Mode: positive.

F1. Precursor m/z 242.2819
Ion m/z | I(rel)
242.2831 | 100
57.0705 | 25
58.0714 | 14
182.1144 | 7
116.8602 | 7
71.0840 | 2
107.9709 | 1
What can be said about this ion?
Composition C16H36N+; not identified further. This scan alone may not settle the call. tR 3.5 min.

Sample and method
Sample origin: Antarctic bacteria
Mass spectrometer: Agilent QTOF
Preparation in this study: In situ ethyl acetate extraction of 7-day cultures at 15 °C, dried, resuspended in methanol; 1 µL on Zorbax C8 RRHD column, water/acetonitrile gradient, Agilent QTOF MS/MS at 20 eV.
Treatment: sodium nitroprusside (SNP)
Medium: M1
Project: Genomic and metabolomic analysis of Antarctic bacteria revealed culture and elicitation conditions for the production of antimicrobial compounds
